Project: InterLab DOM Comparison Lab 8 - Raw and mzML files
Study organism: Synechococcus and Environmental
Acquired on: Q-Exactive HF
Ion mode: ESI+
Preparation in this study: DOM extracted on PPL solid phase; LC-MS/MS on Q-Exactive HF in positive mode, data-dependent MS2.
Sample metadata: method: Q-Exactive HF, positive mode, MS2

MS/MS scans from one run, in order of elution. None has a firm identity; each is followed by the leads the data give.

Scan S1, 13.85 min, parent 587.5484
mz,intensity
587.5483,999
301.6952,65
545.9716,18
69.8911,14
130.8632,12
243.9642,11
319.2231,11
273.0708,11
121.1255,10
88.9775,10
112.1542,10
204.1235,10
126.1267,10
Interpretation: Reads as inorganic or metal-containing ion. This scan alone may not settle the call. (p = 0.78)

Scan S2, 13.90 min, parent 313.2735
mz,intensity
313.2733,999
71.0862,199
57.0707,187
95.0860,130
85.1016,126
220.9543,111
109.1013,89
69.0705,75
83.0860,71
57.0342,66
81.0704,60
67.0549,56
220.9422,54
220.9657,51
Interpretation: Probably MG 16:0, C19H38O4, as [M+H-H2O]+. (p = 0.88).
Peaks: m/z 57.0342 C3H5O+ | m/z 57.0707 C4H9+ | m/z 67.0549 C5H7+ | m/z 69.0705 C5H9+ | m/z 71.0862 C5H11+ | m/z 81.0704 C6H9+ | m/z 83.0860 C6H11+ | m/z 85.1016 C6H13+ | m/z 95.0860 C7H11+ | m/z 109.1013 C8H13+ | m/z 313.2733 C19H37O3+ precursor

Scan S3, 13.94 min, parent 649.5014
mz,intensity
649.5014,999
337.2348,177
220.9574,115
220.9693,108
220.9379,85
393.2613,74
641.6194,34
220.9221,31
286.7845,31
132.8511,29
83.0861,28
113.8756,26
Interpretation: Reads as inorganic or metal-containing ion. (p = 0.80)

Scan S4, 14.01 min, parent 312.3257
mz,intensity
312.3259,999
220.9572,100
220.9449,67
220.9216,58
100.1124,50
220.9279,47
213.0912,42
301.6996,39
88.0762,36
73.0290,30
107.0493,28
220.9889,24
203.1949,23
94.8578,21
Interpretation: Ion formula probably C20H42NO+. This scan alone may not settle the call.

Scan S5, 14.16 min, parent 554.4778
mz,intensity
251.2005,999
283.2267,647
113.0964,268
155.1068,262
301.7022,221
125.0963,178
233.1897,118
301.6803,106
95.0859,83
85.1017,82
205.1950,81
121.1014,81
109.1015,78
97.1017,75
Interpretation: Likely formula C33H60O5 ([M+NH4]+, ion C33H64NO5+). (p = 0.76).
Peaks: m/z 85.1017 C6H13+ | m/z 95.0859 C7H11+ | m/z 97.1017 C7H13+ | m/z 109.1015 C8H13+ | m/z 113.0964 C7H13O+ | m/z 121.1014 C9H13+ | m/z 125.0963 C8H13O+ | m/z 155.1068 C9H15O2+ | m/z 205.1950 C15H25+ | m/z 233.1897 C16H25O+ | m/z 251.2005 C16H27O2+ | m/z 283.2267 C17H31O3+

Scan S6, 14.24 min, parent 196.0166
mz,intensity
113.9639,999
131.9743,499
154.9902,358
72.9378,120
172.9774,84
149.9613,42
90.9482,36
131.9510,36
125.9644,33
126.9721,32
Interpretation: Reads as inorganic or metal-containing ion. (p = 0.80)

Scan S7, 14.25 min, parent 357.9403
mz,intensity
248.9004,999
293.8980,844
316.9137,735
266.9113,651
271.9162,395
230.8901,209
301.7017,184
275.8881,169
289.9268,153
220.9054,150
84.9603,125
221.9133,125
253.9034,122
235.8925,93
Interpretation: Reads as inorganic or metal-containing ion. (p = 0.80)

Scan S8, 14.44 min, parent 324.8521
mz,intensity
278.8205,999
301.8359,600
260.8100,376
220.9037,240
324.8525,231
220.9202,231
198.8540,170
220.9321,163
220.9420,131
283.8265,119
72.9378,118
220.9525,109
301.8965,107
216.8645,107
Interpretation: Reads as inorganic or metal-containing ion. (p = 0.80)

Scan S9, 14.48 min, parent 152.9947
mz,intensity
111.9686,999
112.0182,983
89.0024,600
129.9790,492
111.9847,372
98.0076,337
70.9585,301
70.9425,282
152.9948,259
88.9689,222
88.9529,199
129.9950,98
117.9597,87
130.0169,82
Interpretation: Reads as inorganic or metal-containing ion. This scan alone may not settle the call. (p = 0.78)

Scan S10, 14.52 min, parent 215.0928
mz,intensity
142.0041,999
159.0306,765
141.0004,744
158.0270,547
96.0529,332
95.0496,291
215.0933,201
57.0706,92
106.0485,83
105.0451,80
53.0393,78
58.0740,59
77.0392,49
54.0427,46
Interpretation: Neutral losses: C4H8 to 159.0306. By mass alone: 105.0451 C6H5N2+, 95.0496 C6H7O+.

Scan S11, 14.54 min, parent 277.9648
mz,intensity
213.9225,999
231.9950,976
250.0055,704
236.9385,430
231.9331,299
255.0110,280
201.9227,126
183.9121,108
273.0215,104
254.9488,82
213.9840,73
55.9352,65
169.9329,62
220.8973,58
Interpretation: Reads as inorganic or metal-containing ion. (p = 0.80)

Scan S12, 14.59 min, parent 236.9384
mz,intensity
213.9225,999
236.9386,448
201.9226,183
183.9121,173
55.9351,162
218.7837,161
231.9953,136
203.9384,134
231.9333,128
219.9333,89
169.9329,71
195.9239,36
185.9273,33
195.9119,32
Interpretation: Reads as inorganic or metal-containing ion. (p = 0.80)

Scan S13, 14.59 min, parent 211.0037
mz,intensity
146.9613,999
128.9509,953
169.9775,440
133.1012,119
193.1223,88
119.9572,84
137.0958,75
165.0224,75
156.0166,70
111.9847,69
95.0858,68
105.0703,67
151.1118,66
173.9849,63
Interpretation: Likely iron adduct ion: FeC6H9N3O2+. (p = 0.72)

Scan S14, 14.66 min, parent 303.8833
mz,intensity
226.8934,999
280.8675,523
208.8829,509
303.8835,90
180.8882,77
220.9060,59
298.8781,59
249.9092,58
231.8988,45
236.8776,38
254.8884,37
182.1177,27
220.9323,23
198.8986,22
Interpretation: Reads as inorganic or metal-containing ion. (p = 0.80)

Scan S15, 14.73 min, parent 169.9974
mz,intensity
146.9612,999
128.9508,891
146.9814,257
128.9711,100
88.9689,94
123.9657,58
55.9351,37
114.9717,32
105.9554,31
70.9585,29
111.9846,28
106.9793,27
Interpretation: Reads as inorganic or metal-containing ion. (p = 0.80)
